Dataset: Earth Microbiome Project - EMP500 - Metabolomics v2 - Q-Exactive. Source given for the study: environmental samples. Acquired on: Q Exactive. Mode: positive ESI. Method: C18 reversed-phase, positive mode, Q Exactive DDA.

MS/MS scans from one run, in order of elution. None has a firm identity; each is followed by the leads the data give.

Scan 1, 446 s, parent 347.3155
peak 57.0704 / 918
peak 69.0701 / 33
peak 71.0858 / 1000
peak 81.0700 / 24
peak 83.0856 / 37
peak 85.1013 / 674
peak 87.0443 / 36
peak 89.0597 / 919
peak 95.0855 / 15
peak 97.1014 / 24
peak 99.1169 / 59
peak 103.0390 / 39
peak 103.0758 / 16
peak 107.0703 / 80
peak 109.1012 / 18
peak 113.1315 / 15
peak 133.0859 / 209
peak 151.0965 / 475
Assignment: [M+H]+ of C20H42O4; probably 2-[2-(2-tetradecoxyethoxy)ethoxy]ethanol, CCCCCCCCCCCCCCOCCOCCOCCO or a near isomer. Likely class: Organooxygen compounds. Confidence 0.71.
Peak assignments: 57.0704 C4H9+ | 71.0858 C5H11+ | 85.1013 C6H13+ | 99.1169 C7H15+ | 107.0703 C4H11O3+ | 151.0965 C6H15O4+
Candidates for C20H42O4 [M+H]+, with the chance of each: 2-[2-(2-tetradecoxyethoxy)ethoxy]ethanol, CCCCCCCCCCCCCCOCCOCCOCCO, p=0.71 | other, p=0.29

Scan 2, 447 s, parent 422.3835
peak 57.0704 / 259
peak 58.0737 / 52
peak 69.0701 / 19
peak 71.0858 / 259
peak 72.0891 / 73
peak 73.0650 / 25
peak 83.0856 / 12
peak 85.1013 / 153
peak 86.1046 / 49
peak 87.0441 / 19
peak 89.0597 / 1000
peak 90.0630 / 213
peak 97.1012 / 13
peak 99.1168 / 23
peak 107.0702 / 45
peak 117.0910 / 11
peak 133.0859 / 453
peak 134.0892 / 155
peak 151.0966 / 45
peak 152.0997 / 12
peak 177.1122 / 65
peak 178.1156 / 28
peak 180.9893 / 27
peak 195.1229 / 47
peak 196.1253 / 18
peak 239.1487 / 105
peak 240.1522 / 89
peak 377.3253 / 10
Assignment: Tentatively 2-[2-[2-(2-pentadecoxyethoxy)ethoxy]ethoxy]ethanol, CCCCCCCCCCCCCCCOCCOCCOCCOCCO or a related isomer (C23H48O5, [M+NH4]+). Likely class: Organooxygen compounds. Confidence 0.60.
Peak assignments: 57.0704 C4H9+ | 71.0858 C5H11+ | 85.1013 C6H13+ | 107.0702 C4H11O3+ | 151.0966 C6H15O4+ | 195.1229 C8H19O5+
Candidates for C23H48O5 [M+NH4]+, with the chance of each: 2-[2-[2-(2-pentadecoxyethoxy)ethoxy]ethoxy]ethanol, CCCCCCCCCCCCCCCOCCOCCOCCOCCO, p=0.60 | other, p=0.40

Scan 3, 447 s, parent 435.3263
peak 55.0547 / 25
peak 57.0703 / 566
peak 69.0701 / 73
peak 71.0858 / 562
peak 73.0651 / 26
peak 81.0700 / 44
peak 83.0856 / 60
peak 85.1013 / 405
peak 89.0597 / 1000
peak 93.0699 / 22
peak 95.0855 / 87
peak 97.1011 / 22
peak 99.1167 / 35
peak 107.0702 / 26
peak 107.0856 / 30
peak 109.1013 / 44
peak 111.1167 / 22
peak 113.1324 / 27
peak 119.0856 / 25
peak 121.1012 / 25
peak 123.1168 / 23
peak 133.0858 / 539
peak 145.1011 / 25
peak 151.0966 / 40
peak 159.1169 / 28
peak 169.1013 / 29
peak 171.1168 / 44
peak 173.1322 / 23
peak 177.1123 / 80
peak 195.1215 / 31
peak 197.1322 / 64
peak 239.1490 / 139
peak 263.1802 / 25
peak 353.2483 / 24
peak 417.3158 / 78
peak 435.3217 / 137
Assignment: Ion formula probably C30H43O2+. This scan alone may not settle the call. Confidence 0.80.
Peak assignments: 57.0703 C4H9+ | 69.0701 C5H9+ | 71.0858 C5H11+ | 81.0700 C6H9+ | 83.0856 C6H11+ | 85.1013 C6H13+ | 95.0855 C7H11+ | 109.1013 C8H13+ | 171.1168 C13H15+ | 197.1322 C15H17+ | 417.3158 C30H41O+ | 435.3217 C30H43O2+ precursor

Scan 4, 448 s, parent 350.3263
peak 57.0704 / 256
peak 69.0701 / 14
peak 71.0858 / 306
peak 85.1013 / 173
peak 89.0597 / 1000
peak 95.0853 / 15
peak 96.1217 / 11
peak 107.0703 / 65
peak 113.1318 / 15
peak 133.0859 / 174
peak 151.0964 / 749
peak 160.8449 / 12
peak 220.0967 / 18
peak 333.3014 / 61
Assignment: Tentatively 2-[2-(2-tridecoxyethoxy)ethoxy]ethanol, CCCCCCCCCCCCCOCCOCCOCCO or a related isomer (C19H40O4, [M+NH4]+). Likely class: Organooxygen compounds. Confidence 0.59.
Peak assignments: 57.0704 C4H9+ | 71.0858 C5H11+ | 85.1013 C6H13+ | 107.0703 C4H11O3+ | 151.0964 C6H15O4+
Candidates for C19H40O4 [M+NH4]+, with the chance of each: 2-[2-(2-tridecoxyethoxy)ethoxy]ethanol, CCCCCCCCCCCCCOCCOCCOCCO, p=0.59 | 2-[2-[2-(11-methyldodecoxy)ethoxy]ethoxy]ethanol, CC(C)CCCCCCCCCCOCCOCCOCCO, p=0.07 | other, p=0.34

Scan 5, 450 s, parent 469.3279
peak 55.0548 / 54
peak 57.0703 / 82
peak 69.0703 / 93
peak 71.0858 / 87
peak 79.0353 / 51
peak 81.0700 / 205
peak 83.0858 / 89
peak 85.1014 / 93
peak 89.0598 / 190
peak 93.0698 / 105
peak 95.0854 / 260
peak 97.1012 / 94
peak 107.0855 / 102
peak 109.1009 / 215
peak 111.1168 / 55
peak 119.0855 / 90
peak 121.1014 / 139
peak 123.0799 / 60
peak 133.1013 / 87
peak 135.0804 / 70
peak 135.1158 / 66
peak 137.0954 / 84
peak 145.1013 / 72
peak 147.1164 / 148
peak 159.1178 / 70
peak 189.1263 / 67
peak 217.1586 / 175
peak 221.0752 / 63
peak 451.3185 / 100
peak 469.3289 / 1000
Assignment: Ion formula probably C28H46NaO4+. Another ion of the same compound would help confirm this. Confidence 0.73.
Peak assignments: 55.0548 C4H7+ | 57.0703 C4H9+ | 69.0703 C5H9+ | 71.0858 C5H11+ | 81.0700 C6H9+ | 83.0858 C6H11+ | 85.1014 C6H13+ | 93.0698 C7H9+ | 95.0854 C7H11+ | 97.1012 C7H13+ | 107.0855 C8H11+ | 109.1009 C8H13+ | 111.1168 C8H15+ | 119.0855 C9H11+ | 121.1014 C9H13+ | 123.0799 C8H11O+ | 133.1013 C10H13+ | 135.0804 C9H11O+ | 135.1158 C10H15+ | 137.0954 C9H13O+ | 145.1013 C11H13+ | 147.1164 C11H15+ | 189.1263 C13H17O+ | 217.1586 C15H21O+ | 451.3185 C28H44NaO3+ | 469.3289 C28H46NaO4+ precursor

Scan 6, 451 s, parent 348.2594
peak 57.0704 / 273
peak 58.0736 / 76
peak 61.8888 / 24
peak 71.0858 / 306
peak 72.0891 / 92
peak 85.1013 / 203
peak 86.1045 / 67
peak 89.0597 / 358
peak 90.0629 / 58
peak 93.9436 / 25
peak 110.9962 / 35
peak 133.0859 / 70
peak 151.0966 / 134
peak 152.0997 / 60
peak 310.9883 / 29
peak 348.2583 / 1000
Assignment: Low-mass fragments fit 133.0859 C6H13O3+, 89.0597 C4H9O2+, 85.1013 C6H13+, 71.0858 C5H11+, 57.0704 C4H9+. Formula: undetermined. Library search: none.

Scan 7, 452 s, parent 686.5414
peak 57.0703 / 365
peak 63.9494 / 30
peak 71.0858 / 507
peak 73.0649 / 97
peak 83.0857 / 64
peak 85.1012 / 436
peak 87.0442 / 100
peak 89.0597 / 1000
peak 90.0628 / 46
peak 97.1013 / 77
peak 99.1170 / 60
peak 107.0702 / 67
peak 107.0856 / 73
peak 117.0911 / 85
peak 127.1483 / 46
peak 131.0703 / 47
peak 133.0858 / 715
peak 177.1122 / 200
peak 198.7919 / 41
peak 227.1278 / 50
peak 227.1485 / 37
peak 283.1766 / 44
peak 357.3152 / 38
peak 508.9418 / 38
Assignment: Tentatively CCCCCCCCCCCCCCCOCCOCCOCCOCCOCCOCCOCCOCCOCCOCCO or a related isomer (C35H72O11, [M+NH4]+). Likely class: Organooxygen compounds. Confidence 0.52.
Peak assignments: 57.0703 C4H9+ | 71.0858 C5H11+ | 73.0649 C4H9O+ | 83.0857 C6H11+ | 85.1012 C6H13+ | 87.0442 C4H7O2+ | 89.0597 C4H9O2+ | 97.1013 C7H13+ | 99.1170 C7H15+ | 107.0702 C4H11O3+ | 107.0856 C8H11+ | 117.0911 C6H13O2+ | 127.1483 C9H19+ | 131.0703 C6H11O3+ | 133.0858 C6H13O3+ | 177.1122 C8H17O4+ | 227.1278 C12H19O4+
Candidates for C35H72O11 [M+NH4]+, with the chance of each: CCCCCCCCCCCCCCCOCCOCCOCCOCCOCCOCCOCCOCCOCCOCCO, p=0.31 | other, p=0.69

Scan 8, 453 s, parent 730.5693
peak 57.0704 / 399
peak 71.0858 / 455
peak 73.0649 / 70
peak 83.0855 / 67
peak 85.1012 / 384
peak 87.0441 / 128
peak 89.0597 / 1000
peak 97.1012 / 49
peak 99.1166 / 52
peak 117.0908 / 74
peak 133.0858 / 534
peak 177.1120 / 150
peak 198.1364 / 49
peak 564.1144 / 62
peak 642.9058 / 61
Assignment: Tentatively CCCCCCCCCCCCCCCOCCOCCOCCOCCOCCOCCOCCOCCOCCOCCOCCO or a related isomer (C37H76O12, [M+NH4]+). Likely class: Organooxygen compounds. Confidence 0.53.
Peak assignments: 57.0704 C4H9+ | 71.0858 C5H11+ | 73.0649 C4H9O+ | 83.0855 C6H11+ | 85.1012 C6H13+ | 87.0441 C4H7O2+ | 89.0597 C4H9O2+ | 97.1012 C7H13+ | 99.1166 C7H15+ | 117.0908 C6H13O2+ | 133.0858 C6H13O3+ | 177.1120 C8H17O4+
Candidates for C37H76O12 [M+NH4]+, with the chance of each: CCCCCCCCCCCCCCCOCCOCCOCCOCCOCCOCCOCCOCCOCCOCCOCCO, p=0.46 | other, p=0.54

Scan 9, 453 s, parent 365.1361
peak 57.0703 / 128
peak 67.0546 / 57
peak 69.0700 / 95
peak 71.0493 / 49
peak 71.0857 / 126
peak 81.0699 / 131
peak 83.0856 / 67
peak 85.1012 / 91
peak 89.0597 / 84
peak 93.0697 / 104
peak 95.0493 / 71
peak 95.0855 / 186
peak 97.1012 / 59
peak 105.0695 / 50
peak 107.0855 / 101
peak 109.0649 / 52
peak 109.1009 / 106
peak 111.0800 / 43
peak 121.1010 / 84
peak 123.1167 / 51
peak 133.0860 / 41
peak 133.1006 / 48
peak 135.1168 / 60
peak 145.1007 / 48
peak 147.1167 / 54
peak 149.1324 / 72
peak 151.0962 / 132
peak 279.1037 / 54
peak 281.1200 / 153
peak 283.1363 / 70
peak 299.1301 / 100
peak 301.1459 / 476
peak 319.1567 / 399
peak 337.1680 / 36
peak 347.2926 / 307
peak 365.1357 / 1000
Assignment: Likely formula C20H22O5 ([M+Na]+, ion C20H22NaO5+). Confidence 0.84.
Peak assignments: 57.0703 C4H9+ | 67.0546 C5H7+ | 69.0700 C5H9+ | 71.0493 C4H7O+ | 71.0857 C5H11+ | 81.0699 C6H9+ | 83.0856 C6H11+ | 85.1012 C6H13+ | 93.0697 C7H9+ | 95.0493 C6H7O+ | 95.0855 C7H11+ | 97.1012 C7H13+ | 105.0695 C8H9+ | 107.0855 C8H11+ | 109.0649 C7H9O+ | 109.1009 C8H13+ | 111.0800 C7H11O+ | 121.1010 C9H13+ | 123.1167 C9H15+ | 133.1006 C10H13+ | 135.1168 C10H15+ | 145.1007 C11H13+ | 147.1167 C11H15+ | 149.1324 C11H17+ | 151.0962 C6H15O4+ | 365.1357 C20H22NaO5+ precursor

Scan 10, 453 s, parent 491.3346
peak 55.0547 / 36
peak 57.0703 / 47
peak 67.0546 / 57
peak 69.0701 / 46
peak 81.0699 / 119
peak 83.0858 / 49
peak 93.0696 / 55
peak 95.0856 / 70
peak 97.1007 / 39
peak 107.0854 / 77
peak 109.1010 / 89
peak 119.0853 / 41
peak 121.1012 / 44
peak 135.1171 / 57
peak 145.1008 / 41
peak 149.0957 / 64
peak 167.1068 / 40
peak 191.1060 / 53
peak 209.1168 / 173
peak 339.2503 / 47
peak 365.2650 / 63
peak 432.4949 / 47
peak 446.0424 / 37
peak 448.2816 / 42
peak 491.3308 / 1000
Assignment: Low-mass fragments fit 167.1068 C10H15O2+, 149.0957 C10H13O+, 145.1008 C11H13+, 135.1171 C10H15+, 121.1012 C9H13+, 119.0853 C9H11+, 109.1010 C8H13+, 107.0854 C8H11+, 97.1007 C7H13+, 95.0856 C7H11+, 93.0696 C7H9+, 83.0858 C6H11+, 81.0699 C6H9+, 69.0701 C5H9+, 67.0546 C5H7+, 57.0703 C4H9+, 55.0547 C4H7+. Formula candidates: C27H48NaO6+, score 0.14. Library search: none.

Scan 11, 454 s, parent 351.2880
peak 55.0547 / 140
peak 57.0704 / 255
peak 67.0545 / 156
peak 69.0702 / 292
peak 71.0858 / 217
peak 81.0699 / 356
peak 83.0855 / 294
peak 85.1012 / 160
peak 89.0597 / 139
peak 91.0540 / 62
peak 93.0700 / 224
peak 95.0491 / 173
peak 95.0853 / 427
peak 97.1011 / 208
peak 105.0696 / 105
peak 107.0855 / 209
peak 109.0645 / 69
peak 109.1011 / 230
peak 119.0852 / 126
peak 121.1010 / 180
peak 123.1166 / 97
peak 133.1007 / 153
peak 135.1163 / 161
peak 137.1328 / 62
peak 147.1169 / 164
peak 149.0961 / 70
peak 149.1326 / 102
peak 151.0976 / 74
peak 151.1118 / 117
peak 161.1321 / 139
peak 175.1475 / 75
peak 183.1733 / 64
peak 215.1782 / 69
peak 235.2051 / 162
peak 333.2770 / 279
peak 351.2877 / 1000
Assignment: Likely formula C22H40O4 ([M+H-H2O]+, ion C22H39O3+). Likely class: Glycerolipids. Confidence 0.72.
Peak assignments: 55.0547 C4H7+ | 57.0704 C4H9+ | 67.0545 C5H7+ | 69.0702 C5H9+ | 71.0858 C5H11+ | 81.0699 C6H9+ | 83.0855 C6H11+ | 85.1012 C6H13+ | 91.0540 C7H7+ | 93.0700 C7H9+ | 95.0491 C6H7O+ | 95.0853 C7H11+ | 97.1011 C7H13+ | 105.0696 C8H9+ | 107.0855 C8H11+ | 109.0645 C7H9O+ | 109.1011 C8H13+ | 119.0852 C9H11+ | 121.1010 C9H13+ | 123.1166 C9H15+ | 133.1007 C10H13+ | 135.1163 C10H15+ | 137.1328 C10H17+ | 147.1169 C11H15+ | 149.0961 C10H13O+ | 149.1326 C11H17+ | 151.1118 C10H15O+ | 161.1321 C12H17+ | 175.1475 C13H19+ | 183.1733 C12H23O+ | 235.2051 C16H27O+ | 351.2877 C22H39O3+ precursor

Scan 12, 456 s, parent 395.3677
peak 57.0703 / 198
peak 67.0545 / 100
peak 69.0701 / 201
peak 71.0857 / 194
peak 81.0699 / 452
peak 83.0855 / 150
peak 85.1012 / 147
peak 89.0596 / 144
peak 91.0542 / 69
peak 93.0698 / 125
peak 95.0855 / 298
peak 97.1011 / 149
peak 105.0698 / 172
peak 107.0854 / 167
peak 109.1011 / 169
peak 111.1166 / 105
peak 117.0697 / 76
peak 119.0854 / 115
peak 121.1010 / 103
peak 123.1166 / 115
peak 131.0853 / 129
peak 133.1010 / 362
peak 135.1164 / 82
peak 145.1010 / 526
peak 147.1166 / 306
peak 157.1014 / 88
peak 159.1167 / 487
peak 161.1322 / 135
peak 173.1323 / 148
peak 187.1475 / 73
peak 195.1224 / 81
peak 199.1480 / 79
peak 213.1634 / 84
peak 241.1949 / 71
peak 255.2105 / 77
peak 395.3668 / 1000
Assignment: Likely formula C29H50O2 ([M+H-2H2O]+, ion C29H47+). Likely class: Steroids and steroid derivatives. Confidence 0.86.
Peak assignments: 57.0703 C4H9+ | 67.0545 C5H7+ | 69.0701 C5H9+ | 71.0857 C5H11+ | 81.0699 C6H9+ | 83.0855 C6H11+ | 85.1012 C6H13+ | 91.0542 C7H7+ | 93.0698 C7H9+ | 95.0855 C7H11+ | 97.1011 C7H13+ | 105.0698 C8H9+ | 107.0854 C8H11+ | 109.1011 C8H13+ | 111.1166 C8H15+ | 117.0697 C9H9+ | 119.0854 C9H11+ | 121.1010 C9H13+ | 123.1166 C9H15+ | 131.0853 C10H11+ | 133.1010 C10H13+ | 135.1164 C10H15+ | 145.1010 C11H13+ | 147.1166 C11H15+ | 157.1014 C12H13+ | 159.1167 C12H15+ | 161.1322 C12H17+ | 173.1323 C13H17+ | 187.1475 C14H19+ | 199.1480 C15H19+ | 213.1634 C16H21+ | 241.1949 C18H25+ | 255.2105 C19H27+ | 395.3668 C29H47+ precursor

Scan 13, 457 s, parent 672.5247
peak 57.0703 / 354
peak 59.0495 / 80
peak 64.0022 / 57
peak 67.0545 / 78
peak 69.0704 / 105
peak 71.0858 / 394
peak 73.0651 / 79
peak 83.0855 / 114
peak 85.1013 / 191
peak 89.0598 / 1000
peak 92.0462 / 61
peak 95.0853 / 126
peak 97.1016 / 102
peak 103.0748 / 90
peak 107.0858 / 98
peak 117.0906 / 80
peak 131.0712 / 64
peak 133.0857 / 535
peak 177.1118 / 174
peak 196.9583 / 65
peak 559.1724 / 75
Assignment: Tentatively CCCCCCCCCCCCCCOCCOCCOCCOCCOCCOCCOCCOCCOCCOCCO or a related isomer (C34H70O11, [M+NH4]+). Likely class: Organooxygen compounds. Confidence 0.58.
Peak assignments: 57.0703 C4H9+ | 59.0495 C3H7O+ | 67.0545 C5H7+ | 69.0704 C5H9+ | 71.0858 C5H11+ | 73.0651 C4H9O+ | 83.0855 C6H11+ | 85.1013 C6H13+ | 89.0598 C4H9O2+ | 95.0853 C7H11+ | 97.1016 C7H13+ | 103.0748 C5H11O2+ | 107.0858 C8H11+ | 117.0906 C6H13O2+ | 131.0712 C6H11O3+ | 133.0857 C6H13O3+ | 177.1118 C8H17O4+
Candidates for C34H70O11 [M+NH4]+, with the chance of each: CCCCCCCCCCCCCCOCCOCCOCCOCCOCCOCCOCCOCCOCCOCCO, p=0.58 | other, p=0.42

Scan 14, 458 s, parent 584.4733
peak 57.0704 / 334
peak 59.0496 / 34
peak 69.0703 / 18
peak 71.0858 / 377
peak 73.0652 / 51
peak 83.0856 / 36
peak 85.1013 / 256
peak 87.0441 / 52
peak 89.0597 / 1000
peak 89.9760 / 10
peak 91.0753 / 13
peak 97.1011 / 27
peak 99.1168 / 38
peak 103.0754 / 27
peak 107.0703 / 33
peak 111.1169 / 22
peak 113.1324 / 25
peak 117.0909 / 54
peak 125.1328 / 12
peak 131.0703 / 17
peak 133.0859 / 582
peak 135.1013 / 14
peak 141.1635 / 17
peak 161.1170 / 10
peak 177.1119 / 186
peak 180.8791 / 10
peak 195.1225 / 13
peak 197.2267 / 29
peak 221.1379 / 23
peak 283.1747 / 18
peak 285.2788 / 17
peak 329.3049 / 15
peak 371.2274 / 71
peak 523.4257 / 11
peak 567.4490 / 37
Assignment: Tentatively CCCCCCCCCCCCCCOCCOCCOCCOCCOCCOCCOCCOCCO or a related isomer (C30H62O9, [M+NH4]+). Likely class: Organooxygen compounds. Confidence 0.50.
Peak assignments: 57.0704 C4H9+ | 71.0858 C5H11+ | 73.0652 C4H9O+ | 85.1013 C6H13+ | 87.0441 C4H7O2+ | 89.0597 C4H9O2+ | 117.0909 C6H13O2+ | 133.0859 C6H13O3+ | 177.1119 C8H17O4+ | 371.2274 C16H35O9+
Candidates for C30H62O9 [M+NH4]+, with the chance of each: CCCCCCCCCCCCCCOCCOCCOCCOCCOCCOCCOCCOCCO, p=0.50 | other, p=0.50

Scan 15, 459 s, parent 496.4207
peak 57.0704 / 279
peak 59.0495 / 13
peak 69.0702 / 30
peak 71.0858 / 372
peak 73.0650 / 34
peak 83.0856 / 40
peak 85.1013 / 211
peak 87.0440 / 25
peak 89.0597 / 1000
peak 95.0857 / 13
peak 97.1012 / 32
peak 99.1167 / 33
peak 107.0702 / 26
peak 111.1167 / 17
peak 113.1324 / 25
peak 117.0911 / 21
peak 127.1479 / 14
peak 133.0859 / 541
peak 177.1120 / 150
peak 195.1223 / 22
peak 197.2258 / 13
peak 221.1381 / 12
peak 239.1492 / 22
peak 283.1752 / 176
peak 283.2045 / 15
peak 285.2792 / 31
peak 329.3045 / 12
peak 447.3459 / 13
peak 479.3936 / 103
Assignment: Tentatively 3,6,9,12,15,18-Hexaoxadotriacontan-1-ol, CCCCCCCCCCCCCCOCCOCCOCCOCCOCCOCCO or a related isomer (C26H54O7, [M+NH4]+). Likely class: Organooxygen compounds. Confidence 0.59.
Peak assignments: 57.0704 C4H9+ | 71.0858 C5H11+ | 83.0856 C6H11+ | 85.1013 C6H13+ | 283.1752 C12H27O7+ | 479.3936 C26H55O7+
Candidates for C26H54O7 [M+NH4]+, with the chance of each: 3,6,9,12,15,18-Hexaoxadotriacontan-1-ol, CCCCCCCCCCCCCCOCCOCCOCCOCCOCCOCCO, p=0.59 | other, p=0.41
